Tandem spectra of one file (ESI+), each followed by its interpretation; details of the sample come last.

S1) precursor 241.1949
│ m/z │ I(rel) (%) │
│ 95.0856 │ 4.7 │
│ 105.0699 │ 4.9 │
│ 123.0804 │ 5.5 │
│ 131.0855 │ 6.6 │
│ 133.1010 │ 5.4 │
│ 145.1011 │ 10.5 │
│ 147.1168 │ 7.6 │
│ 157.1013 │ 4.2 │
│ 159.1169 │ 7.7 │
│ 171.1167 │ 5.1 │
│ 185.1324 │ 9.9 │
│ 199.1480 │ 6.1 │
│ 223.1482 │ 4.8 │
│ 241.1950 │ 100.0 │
Ion C18H25+, likely [M+H-2H2O]+ of C18H28O2; structure open. RT = 4.6 min.
Candidates, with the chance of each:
19 norandrosterone, CC12CCC3C4CCC(O)CC4CCC3C1CCC2=O as [M+H-2H2O]+ (26%)
CC1=C2CCC3C4=C(CCC3C2CC1)CC(O)CC4 as [M+H-H2O]+ (8%)
CC12CCC3C4=C(CCCC4)CCC3C1CCC2=O as [M+H-H2O]+ (3%)
other (63%)
Peaks:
95.0856 C7H11+
105.0699 C8H9+
131.0855 C10H11+
133.1010 C10H13+
145.1011 C11H13+ loss of C7H12
147.1168 C11H15+ loss of C7H10
157.1013 C12H13+ loss of C6H12
159.1169 C12H15+ loss of C6H10
171.1167 C13H15+ loss of C5H10
185.1324 C14H17+ loss of C4H8
199.1480 C15H19+ loss of C3H6
241.1950 C18H25+ precursor

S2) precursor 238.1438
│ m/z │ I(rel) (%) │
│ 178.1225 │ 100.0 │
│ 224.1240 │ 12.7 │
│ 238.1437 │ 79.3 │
Tentative composition C13H20NO3+. RT = 4.7 min.
Peaks:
178.1225 C11H16NO+ loss of C2H4O2
238.1437 C13H20NO3+ precursor

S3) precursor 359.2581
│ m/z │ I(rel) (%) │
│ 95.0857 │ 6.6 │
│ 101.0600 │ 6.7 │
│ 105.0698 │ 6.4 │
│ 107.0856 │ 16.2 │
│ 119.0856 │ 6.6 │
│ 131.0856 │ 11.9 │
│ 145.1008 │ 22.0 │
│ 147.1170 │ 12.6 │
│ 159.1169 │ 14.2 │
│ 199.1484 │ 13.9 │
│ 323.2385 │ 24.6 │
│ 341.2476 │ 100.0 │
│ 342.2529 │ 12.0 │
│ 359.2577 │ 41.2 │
[M+H-2H2O]+ of C23H38O5, probably Norcholic acid, CC(CC(=O)O)C1CCC2C3C(O)CC4CC(O)CCC4(C)C3CC(O)C12C. Class: Steroids and steroid derivatives. RT = 4.7 min.
Candidates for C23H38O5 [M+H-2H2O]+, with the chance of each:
Norcholic acid, CC(CC(=O)O)C1CCC2C3C(O)CC4CC(O)CCC4(C)C3CC(O)C12C (74%)
Noravicholic acid, CC(CC(=O)O)C1C(O)CC2C3C(O)CC4CC(O)CCC4(C)C3CCC21C (5%)
other (21%)
Peaks:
95.0857 C7H11+
101.0600 C5H9O2+
105.0698 C8H9+
107.0856 C8H11+
119.0856 C9H11+
131.0856 C10H11+
145.1008 C11H13+
147.1170 C11H15+
159.1169 C12H15+
199.1484 C15H19+
341.2476 C23H33O2+ loss of H2O
359.2577 C23H35O3+ precursor

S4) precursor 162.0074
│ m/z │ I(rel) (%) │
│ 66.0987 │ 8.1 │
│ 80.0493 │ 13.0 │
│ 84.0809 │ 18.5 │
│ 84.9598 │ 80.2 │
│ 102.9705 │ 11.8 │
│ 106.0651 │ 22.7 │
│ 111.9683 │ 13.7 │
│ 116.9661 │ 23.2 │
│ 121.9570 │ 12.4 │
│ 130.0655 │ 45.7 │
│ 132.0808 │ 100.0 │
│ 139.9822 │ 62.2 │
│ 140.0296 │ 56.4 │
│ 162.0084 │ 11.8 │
Not annotated. RT = 4.8 min

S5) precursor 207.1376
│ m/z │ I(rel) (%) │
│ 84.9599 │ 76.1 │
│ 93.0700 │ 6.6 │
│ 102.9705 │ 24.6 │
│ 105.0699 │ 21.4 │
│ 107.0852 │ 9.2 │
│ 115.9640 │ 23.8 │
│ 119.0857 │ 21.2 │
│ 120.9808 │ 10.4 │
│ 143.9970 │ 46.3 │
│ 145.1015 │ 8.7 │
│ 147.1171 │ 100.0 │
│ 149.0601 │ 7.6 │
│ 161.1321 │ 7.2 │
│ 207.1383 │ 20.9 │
Tentative composition C13H19O2+. This spectrum alone may not be enough to confirm it. Much of the strong signal is not assigned to this ion. RT = 4.8 min

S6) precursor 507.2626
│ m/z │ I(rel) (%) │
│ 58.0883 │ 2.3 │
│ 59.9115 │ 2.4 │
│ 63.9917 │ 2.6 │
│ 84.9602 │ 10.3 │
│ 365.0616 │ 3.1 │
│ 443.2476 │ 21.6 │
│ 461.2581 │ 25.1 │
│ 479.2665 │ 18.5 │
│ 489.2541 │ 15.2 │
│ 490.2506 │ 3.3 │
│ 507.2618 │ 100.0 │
Losses from the precursor: CH2O2 to 461.2581, CH2O2 + H2O to 443.2476. RT = 5.4 min

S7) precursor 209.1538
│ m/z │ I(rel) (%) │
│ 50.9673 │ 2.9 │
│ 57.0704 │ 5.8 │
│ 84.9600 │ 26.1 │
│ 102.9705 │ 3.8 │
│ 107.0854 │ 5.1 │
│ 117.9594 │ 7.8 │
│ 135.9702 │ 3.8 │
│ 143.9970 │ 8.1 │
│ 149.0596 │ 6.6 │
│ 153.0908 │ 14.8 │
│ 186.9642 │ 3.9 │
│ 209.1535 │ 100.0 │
Ion formula C13H21O2+; adduct and structure open. A better scan would help confirm this. RT = 5.4 min

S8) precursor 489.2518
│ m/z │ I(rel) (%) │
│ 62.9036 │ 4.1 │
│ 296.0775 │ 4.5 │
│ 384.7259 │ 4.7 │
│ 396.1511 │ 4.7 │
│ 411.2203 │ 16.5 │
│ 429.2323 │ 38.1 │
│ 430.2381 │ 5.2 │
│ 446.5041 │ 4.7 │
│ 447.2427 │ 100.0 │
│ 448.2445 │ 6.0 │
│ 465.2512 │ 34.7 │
Candidate ion formulas, none certain: C24H41O8S+ (score 0.17, explains 62%). Losses from the precursor: C2H2O to 447.2427, C2H4O2 to 429.2323. RT = 5.5 min

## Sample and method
Instrument: Q Exactive
Run type: standard
Method: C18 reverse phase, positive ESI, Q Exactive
Title: ONR Primary Bile acids
Keywords: GNPS, Metabolomics, Bile acids
Accession: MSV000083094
